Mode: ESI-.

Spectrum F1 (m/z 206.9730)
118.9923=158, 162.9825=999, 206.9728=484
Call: Likely inorganic or metal-containing ion. Confidence 0.80. tR 1130 s. CE 25.

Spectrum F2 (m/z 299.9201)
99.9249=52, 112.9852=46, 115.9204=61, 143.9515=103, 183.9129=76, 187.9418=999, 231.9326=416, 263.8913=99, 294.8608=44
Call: Likely inorganic or metal-containing ion. Confidence 0.80. tR 1130 s. CE 25.

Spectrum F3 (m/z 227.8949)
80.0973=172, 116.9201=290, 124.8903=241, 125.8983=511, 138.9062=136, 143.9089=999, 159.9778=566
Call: Likely inorganic or metal-containing ion. Confidence 0.80. tR 1130 s. CE 25.

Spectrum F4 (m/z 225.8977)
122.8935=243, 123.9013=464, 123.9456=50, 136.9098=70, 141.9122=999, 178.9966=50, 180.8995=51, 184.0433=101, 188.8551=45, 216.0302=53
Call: Likely inorganic or metal-containing ion. Confidence 0.80. tR 1131 s. CE 25.

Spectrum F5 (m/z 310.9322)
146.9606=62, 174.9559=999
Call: Likely inorganic or metal-containing ion. Confidence 0.80. The spectrum may be mixed. tR 1131 s. CE 25.

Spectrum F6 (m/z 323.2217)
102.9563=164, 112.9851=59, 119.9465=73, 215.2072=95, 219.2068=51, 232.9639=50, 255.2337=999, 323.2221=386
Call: Tentatively Palmitic acid, CCCCCCCCCCCCCCCC(=O)O or a related isomer (C16H32O2, [M-H+HCOONa]-). This ion alone may not settle the call. Confidence 0.70. tR 1131 s. CE 25.
Assigned peaks: 112.9851 C2H2NaO4-; 255.2337 C16H31O2- (loss of CHNaO2); 323.2221 C17H32NaO4- precursor

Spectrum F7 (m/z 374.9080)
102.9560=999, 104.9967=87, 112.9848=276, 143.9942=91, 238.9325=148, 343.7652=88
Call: Probably not a sample metabolite as such: salt cluster ion, C5H5O10ClNa5-. This scan alone may not settle the call. Confidence 0.95. tR 1132 s. CE 25.

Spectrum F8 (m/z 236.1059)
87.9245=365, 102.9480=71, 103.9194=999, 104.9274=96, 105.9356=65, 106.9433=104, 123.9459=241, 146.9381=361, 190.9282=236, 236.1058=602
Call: Likely inorganic or metal-containing ion. Confidence 0.80. The spectrum may be mixed. tR 1132 s. CE 25.

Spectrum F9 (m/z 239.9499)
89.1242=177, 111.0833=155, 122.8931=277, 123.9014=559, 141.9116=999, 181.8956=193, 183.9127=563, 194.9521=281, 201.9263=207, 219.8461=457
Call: Likely inorganic or metal-containing ion. Confidence 0.80. tR 1132 s. CE 25.

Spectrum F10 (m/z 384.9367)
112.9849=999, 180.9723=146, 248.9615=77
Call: Probably not a sample metabolite as such: salt cluster ion, C6O6F9Na2-. Confidence 0.96. tR 1132 s. CE 25.

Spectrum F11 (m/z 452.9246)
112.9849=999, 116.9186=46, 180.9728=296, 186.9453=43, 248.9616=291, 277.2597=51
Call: Likely inorganic or metal-containing ion. Confidence 0.80. tR 1132 s. CE 25.

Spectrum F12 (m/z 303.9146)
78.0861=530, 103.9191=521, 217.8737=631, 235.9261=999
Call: Likely inorganic or metal-containing ion. Confidence 0.65. tR 1133 s. CE 25.

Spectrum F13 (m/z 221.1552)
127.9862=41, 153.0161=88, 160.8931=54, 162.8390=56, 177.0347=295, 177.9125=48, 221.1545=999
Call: The ion is C14H21O2-. May be an in-source fragment. tR 1133 s. CE 25.

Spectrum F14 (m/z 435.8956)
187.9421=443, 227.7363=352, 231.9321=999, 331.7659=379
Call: Likely inorganic or metal-containing ion. Confidence 0.65. tR 1133 s. CE 25.

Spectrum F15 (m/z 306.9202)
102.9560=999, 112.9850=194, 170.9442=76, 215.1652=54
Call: Likely inorganic or metal-containing ion. Confidence 0.80. tR 1133 s. CE 25.

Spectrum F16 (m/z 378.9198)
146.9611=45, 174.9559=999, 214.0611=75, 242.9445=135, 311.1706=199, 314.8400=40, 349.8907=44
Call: Likely inorganic or metal-containing ion. Confidence 0.80. tR 1133 s. CE 25.

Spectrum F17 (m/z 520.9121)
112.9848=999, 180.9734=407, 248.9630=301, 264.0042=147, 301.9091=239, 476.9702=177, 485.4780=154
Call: Likely inorganic or metal-containing ion. Confidence 0.80. tR 1133 s. CE 25.

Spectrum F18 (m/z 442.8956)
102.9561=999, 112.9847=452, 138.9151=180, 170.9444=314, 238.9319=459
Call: Likely inorganic or metal-containing ion. Confidence 0.80. tR 1134 s. CE 25.

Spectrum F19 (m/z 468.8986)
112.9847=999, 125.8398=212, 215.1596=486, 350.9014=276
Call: Likely inorganic or metal-containing ion. Confidence 0.65. tR 1134 s. CE 25.

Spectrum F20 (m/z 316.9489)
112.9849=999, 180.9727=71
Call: Probably not a sample metabolite as such: salt cluster ion, C5HO6F6Na2-. Confidence 0.95. tR 1134 s. CE 25.

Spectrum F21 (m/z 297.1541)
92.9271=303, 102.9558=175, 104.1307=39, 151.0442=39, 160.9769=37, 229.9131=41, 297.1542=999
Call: Likely inorganic or metal-containing ion. Confidence 0.80. tR 1135 s. CE 25.

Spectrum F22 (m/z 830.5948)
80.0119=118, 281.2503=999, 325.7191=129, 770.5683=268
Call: Probably PC 36:2, C44H84NO8P, as [M+HCOO]-. Confidence 0.81. tR 1135 s. CE 25.
Assigned peaks: 281.2503 C18H33O2-

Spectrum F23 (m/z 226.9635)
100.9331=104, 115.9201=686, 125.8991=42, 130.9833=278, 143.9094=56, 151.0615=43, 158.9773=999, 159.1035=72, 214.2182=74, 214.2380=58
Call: Likely inorganic or metal-containing ion. Confidence 0.80. The spectrum may be mixed. tR 1135 s. CE 25.

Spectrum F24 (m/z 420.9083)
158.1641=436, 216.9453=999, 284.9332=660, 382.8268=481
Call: Likely inorganic or metal-containing ion. Confidence 0.65. tR 1135 s. CE 25.

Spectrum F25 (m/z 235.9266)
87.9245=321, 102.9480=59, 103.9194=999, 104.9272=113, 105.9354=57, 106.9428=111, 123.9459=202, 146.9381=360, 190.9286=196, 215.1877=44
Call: Likely inorganic or metal-containing ion. Confidence 0.80. tR 1135 s. CE 25.

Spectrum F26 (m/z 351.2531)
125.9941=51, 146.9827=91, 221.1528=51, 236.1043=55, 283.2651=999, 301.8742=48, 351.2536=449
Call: Best ion formula, uncertain: C19H36NaO4-. This ion alone may not settle the call. Confidence 0.87. tR 1136 s. CE 25.
Assigned peaks: 221.1528 C12H22NaO2-; 283.2651 C18H35O2- (loss of CHNaO2); 351.2536 C19H36NaO4- precursor

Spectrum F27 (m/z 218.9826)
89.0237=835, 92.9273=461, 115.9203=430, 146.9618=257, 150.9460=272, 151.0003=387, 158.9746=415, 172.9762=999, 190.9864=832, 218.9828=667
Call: Likely inorganic or metal-containing ion. Confidence 0.80. tR 1136 s. CE 25.

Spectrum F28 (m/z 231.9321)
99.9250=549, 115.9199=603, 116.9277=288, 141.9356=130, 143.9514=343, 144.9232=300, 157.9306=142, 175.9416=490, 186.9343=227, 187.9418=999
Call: Likely inorganic or metal-containing ion. Confidence 0.80. tR 1136 s. CE 25.

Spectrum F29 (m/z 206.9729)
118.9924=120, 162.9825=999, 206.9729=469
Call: Likely inorganic or metal-containing ion. Confidence 0.80. tR 1137 s. CE 25.

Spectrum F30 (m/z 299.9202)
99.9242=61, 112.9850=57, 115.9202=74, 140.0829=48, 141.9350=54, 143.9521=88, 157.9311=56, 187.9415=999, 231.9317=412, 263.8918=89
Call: Likely inorganic or metal-containing ion. Confidence 0.80. tR 1137 s. CE 25.

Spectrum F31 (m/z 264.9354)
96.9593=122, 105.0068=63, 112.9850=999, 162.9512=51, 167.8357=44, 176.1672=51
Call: Likely inorganic or metal-containing ion. Confidence 0.65. The spectrum may be mixed. tR 1137 s. CE 25.

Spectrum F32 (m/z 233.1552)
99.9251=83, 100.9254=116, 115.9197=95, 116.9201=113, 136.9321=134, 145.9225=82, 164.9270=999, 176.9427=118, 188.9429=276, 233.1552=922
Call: Likely inorganic or metal-containing ion. Confidence 0.80. The spectrum may be mixed. tR 1137 s. CE 25.

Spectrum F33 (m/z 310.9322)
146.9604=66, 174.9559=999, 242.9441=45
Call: Likely inorganic or metal-containing ion. Confidence 0.80. The spectrum may be mixed. tR 1138 s. CE 25.

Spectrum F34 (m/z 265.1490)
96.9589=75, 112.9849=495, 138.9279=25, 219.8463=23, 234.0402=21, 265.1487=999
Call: Best ion formula, uncertain: C12H25O4S-. tR 1138 s. CE 25.

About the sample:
Species: Homo sapiens
Mass spectrometer: ABI Sciex 6600 TripleTOF
Strain: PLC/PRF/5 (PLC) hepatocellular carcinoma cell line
Material: Cultured cells
Genotype: circLARP2 knockout
Sample: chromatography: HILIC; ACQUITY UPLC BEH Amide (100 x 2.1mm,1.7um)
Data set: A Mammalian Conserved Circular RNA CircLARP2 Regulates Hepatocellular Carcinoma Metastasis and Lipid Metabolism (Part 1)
